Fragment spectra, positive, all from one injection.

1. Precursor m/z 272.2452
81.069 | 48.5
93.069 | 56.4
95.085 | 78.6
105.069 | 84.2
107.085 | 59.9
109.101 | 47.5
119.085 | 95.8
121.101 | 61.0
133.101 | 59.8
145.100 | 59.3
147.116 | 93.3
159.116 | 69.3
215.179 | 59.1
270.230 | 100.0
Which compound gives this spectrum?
No confident match or formula. tR 13.5 min.

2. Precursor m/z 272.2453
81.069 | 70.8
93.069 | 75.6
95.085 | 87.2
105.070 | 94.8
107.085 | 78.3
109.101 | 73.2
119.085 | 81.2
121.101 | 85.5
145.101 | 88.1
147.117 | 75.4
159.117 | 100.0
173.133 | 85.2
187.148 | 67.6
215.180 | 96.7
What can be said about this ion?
Not annotated. tR 13.8 min.

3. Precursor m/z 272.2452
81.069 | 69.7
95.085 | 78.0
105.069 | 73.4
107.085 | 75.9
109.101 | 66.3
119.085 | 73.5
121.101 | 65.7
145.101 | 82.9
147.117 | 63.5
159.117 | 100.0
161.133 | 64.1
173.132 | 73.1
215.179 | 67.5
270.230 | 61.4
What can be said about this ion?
Not annotated. tR 13.8 min.

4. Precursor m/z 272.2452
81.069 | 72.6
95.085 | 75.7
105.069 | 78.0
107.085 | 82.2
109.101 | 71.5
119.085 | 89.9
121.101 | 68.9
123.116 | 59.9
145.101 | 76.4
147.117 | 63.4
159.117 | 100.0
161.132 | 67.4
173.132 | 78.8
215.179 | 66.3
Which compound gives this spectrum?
Unknown. tR 13.9 min.

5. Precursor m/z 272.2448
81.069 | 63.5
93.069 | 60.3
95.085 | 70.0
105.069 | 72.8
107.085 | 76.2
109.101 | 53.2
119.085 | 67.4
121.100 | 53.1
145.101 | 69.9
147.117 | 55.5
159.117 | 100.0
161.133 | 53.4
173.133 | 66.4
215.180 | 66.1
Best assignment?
Unassigned. tR 13.9 min.

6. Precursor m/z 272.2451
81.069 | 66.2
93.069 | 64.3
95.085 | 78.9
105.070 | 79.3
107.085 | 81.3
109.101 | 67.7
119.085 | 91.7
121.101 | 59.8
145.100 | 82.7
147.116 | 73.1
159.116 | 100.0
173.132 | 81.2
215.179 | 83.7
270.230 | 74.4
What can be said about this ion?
Unassigned. tR 13.9 min.

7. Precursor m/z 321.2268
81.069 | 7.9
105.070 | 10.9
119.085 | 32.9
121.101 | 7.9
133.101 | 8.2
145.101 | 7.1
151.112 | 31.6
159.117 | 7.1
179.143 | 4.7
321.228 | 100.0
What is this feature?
Formula candidates: C16H33O6+ (score 0.89, explains 84%). The first would be C16H32O6 as [M+H]+. Assuming C16H33O6+: peaks explained: 151.112 C10H15O+, 119.085 C9H11+, 105.070 C8H9+, 81.069 C6H9+. tR 13.9 min.

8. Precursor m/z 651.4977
109.101 | 6.8 C8H13+
121.101 | 6.4
123.117 | 8.1 C9H15+
135.116 | 9.9
147.116 | 8.4
149.132 | 11.8 C11H17+
161.132 | 11.9 C12H17+
173.132 | 5.9
175.148 | 7.5 C13H19+
215.180 | 12.9 C16H23+
231.211 | 29.3 C17H27+
267.211 | 8.3 C20H27+
271.242 | 100.0 C20H31+
289.253 | 16.8
What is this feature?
Ion formula probably C42H67O5+. tR 14.0 min.
Ranked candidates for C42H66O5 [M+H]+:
CC(=O)OC1CCC2(C)C3CCC4CC3(CCC2C1(C)C)CC4C(=O)OCC1(O)CC23CCC4C(C)(C)CCCC4(C)C2CCC1C3 0.11
other 0.89

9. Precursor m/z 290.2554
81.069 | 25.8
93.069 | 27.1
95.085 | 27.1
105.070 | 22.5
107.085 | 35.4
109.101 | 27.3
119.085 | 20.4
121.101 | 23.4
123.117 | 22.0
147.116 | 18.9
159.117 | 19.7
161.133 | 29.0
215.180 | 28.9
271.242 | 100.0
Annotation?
Low-mass fragments fit 123.117 C9H15+, 109.101 C8H13+, 95.085 C7H11+. tR 14.0 min.

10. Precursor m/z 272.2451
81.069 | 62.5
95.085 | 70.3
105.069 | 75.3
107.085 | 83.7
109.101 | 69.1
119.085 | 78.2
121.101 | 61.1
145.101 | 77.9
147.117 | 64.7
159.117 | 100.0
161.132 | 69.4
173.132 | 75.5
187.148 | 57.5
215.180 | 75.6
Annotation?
Not annotated. tR 14.0 min.

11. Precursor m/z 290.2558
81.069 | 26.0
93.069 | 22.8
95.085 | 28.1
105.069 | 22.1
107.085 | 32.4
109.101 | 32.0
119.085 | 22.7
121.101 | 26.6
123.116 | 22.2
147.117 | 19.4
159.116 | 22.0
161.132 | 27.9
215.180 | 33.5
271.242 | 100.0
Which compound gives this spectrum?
Ion formula probably C20H33O+. The selected precursor is its M+1 isotope peak. tR 14.0 min.

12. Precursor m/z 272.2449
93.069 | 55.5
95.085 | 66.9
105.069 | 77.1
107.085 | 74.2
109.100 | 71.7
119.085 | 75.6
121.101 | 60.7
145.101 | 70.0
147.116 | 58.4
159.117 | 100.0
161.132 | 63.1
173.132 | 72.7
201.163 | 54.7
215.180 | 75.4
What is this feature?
Not annotated. tR 14.0 min.

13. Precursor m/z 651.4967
95.085 | 5.9 C7H11+
109.101 | 7.0 C8H13+
121.101 | 7.1
123.116 | 7.5 C9H15+
135.116 | 9.6
147.116 | 8.6
149.132 | 13.0 C11H17+
161.132 | 12.4 C12H17+
175.148 | 7.0 C13H19+
215.179 | 13.1 C16H23+
231.211 | 31.2 C17H27+
267.211 | 8.6 C20H27+
271.242 | 100.0 C20H31+
289.253 | 16.6 C20H33O+
What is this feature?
Ion formula probably C42H67O5+. tR 14.0 min.
Ranked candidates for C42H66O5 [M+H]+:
CC(=O)OC1CCC2(C)C3CCC4CC3(CCC2C1(C)C)CC4C(=O)OCC1(O)CC23CCC4C(C)(C)CCCC4(C)C2CCC1C3 0.11
other 0.89

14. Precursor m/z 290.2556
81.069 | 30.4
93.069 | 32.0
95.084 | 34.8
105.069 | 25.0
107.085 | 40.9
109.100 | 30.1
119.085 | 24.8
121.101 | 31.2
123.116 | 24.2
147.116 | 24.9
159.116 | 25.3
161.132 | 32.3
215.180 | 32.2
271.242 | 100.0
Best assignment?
Ion formula probably C20H33O+. The selected precursor is its M+1 isotope peak. tR 14.0 min.

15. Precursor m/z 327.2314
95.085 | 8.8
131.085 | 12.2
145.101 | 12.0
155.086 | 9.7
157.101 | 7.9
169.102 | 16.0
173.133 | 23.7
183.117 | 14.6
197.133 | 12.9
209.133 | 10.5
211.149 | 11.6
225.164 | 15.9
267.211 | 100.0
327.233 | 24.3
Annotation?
Ion formula C22H31O2+; adduct and structure open. tR 14.1 min.

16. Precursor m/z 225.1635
81.070 | 4.8 C6H9+
105.069 | 11.1 C8H9+
131.085 | 14.7
143.085 | 11.6 C11H11+ loss of C6H10
155.086 | 24.7 C12H11+ loss of C5H10
157.102 | 8.1
167.086 | 14.8 C13H11+ loss of C4H10
169.102 | 35.2
181.101 | 16.6 C14H13+ loss of C3H8
183.117 | 28.7
195.116 | 12.5 C15H15+ loss of C2H6
209.132 | 9.9 C16H17+ loss of CH4
225.164 | 100.0 precursor
What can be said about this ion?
Ion formula C17H21+; adduct and structure open. tR 14.1 min.

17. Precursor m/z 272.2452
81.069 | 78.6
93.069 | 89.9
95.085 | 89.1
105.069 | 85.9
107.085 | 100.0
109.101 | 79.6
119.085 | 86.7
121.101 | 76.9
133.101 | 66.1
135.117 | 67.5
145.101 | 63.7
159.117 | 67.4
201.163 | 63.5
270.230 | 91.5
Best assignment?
Unassigned. tR 14.1 min.

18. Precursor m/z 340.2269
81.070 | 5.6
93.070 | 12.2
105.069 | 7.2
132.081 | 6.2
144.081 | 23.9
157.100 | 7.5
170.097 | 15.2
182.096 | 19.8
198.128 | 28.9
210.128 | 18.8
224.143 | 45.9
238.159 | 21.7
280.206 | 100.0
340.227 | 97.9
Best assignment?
Ion formula C22H30NO2+; adduct and structure open. tR 14.1 min.

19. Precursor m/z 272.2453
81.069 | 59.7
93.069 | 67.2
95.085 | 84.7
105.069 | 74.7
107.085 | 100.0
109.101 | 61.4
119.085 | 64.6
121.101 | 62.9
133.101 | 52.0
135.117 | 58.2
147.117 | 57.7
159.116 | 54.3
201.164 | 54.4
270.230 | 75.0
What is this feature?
Unknown. tR 14.1 min.

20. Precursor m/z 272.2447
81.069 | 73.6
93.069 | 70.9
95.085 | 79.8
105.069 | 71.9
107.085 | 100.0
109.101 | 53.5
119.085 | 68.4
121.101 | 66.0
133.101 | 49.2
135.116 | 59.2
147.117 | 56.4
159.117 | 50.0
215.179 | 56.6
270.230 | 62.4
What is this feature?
Unknown. tR 14.2 min.

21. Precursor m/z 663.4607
95.085 | 5.9 C7H11+
123.116 | 6.5 C9H15+
133.101 | 5.7
135.116 | 8.1
137.132 | 6.7 C10H17+
145.101 | 6.7
173.132 | 7.0
175.148 | 6.8 C13H19+
255.211 | 7.4 C19H27+
257.226 | 6.5 C19H29+
267.210 | 29.8 C20H27+
285.221 | 100.0 C20H29O+
301.216 | 73.7 C20H29O2+
361.236 | 5.9 C22H33O4+
Identity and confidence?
Ion formula probably C42H63O6+. tR 14.2 min.

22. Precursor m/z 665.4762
95.085 | 4.9 C7H11+
109.101 | 5.0 C8H13+
123.116 | 4.9 C9H15+
135.116 | 7.0
137.132 | 9.5 C10H17+
147.116 | 6.9
199.148 | 3.8
213.164 | 4.7 C16H21+
255.211 | 6.1 C19H27+
269.226 | 34.5 C20H29+
287.237 | 35.9 C20H31O+
301.216 | 100.0 C20H29O2+
302.219 | 19.5
361.237 | 11.1 C22H33O4+
Which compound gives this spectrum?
C42H65O6+; most likely C42H64O6 as [M+H]+. No structure assigned. tR 14.5 min.

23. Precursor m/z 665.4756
95.085 | 5.3 C7H11+
109.101 | 4.8 C8H13+
121.101 | 3.9
123.116 | 4.9 C9H15+
135.116 | 7.1
137.132 | 9.1 C10H17+
147.116 | 6.4
199.149 | 3.6
213.164 | 5.3 C16H21+
255.211 | 5.7 C19H27+
269.226 | 37.2 C20H29+
287.237 | 36.3 C20H31O+
301.216 | 100.0 C20H29O2+
361.237 | 10.9 C22H33O4+
Best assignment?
C42H65O6+; most likely C42H64O6 as [M+H]+. No structure assigned. tR 14.5 min.

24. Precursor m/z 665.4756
95.085 | 4.8 C7H11+
109.100 | 5.5 C8H13+
123.116 | 5.6 C9H15+
135.117 | 8.2
137.132 | 11.1 C10H17+
147.116 | 7.6
149.132 | 4.4 C11H17+
199.148 | 4.1 C15H19+
213.164 | 5.1 C16H21+
255.211 | 7.1 C19H27+
269.226 | 38.5 C20H29+
287.237 | 36.8 C20H31O+
301.216 | 100.0 C20H29O2+
361.237 | 10.6 C22H33O4+
What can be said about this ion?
C42H65O6+; most likely C42H64O6 as [M+H]+. No structure assigned. tR 14.5 min.

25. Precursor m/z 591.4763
95.085 | 6.9 C7H11+
109.100 | 7.3 C8H13+
123.116 | 6.8 C9H15+
135.116 | 6.6
147.116 | 12.8
149.132 | 7.1 C11H17+
159.116 | 5.5
173.132 | 6.2
175.147 | 4.8 C13H19+
199.148 | 7.0 C15H19+
213.164 | 10.3 C16H21+
227.180 | 5.6 C17H23+
269.226 | 77.4 C20H29+
287.237 | 100.0 C20H31O+
What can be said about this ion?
Ion formula probably C40H63O3+. This ion alone may not settle the call. tR 14.5 min.

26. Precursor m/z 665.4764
95.085 | 5.5 C7H11+
109.100 | 5.9 C8H13+
123.116 | 6.5 C9H15+
135.117 | 8.5
137.132 | 10.9 C10H17+
147.117 | 8.8
149.132 | 4.3 C11H17+
199.148 | 4.3 C15H19+
213.164 | 6.3 C16H21+
255.211 | 6.2 C19H27+
269.226 | 38.9 C20H29+
287.237 | 38.0 C20H31O+
301.216 | 100.0 C20H29O2+
361.237 | 11.3 C22H33O4+
Best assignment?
C42H65O6+; most likely C42H64O6 as [M+H]+. No structure assigned. tR 14.5 min.

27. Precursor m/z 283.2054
81.069 | 33.9 C6H9+
105.069 | 44.9 C8H9+
119.085 | 70.3 C9H11+
131.085 | 49.1
143.086 | 39.7 C11H11+
145.101 | 58.2
157.101 | 32.8
159.117 | 40.3
171.117 | 40.4
173.132 | 38.2
185.133 | 35.6
199.149 | 30.2
267.210 | 61.2
269.228 | 100.0
Identity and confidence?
Ion formula C20H27O+; adduct and structure open. tR 14.6 min.

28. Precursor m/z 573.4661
95.085 | 39.0 C7H11+
107.085 | 39.0 C8H11+
121.101 | 37.1
123.117 | 35.4 C9H15+
135.117 | 41.2
147.117 | 35.5
149.132 | 67.9 C11H17+
253.195 | 33.4 C19H25+
255.211 | 71.5
269.227 | 62.0 C20H29+
285.222 | 37.3 C20H29O+
287.237 | 46.5 C20H31O+
555.455 | 56.4 C40H59O+ loss of H2O
573.466 | 100.0 precursor
Annotation?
Ion formula probably C40H61O2+. tR 14.7 min.

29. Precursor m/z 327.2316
95.085 | 12.8 C7H11+
119.086 | 9.7 C9H11+
131.085 | 13.5
143.086 | 9.9 C11H11+
145.101 | 15.5
169.101 | 14.2
173.133 | 26.6
183.116 | 12.1
197.133 | 14.1
209.133 | 11.5
211.149 | 12.2
225.164 | 16.4 C17H21+
267.211 | 100.0
327.233 | 19.7 precursor
What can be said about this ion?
Ion formula C22H31O2+; adduct and structure open. tR 14.8 min.

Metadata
Organism or sample type: Dictyota pulchella
Acquired on: impact II
Preparation in this study: Organic extracts (MeOH; BuOH and EtOAc fractions of Dichothrix) analyzed by LC-MS/MS on a Bruker impact II.
Project: Sea Urchin Feeding studies
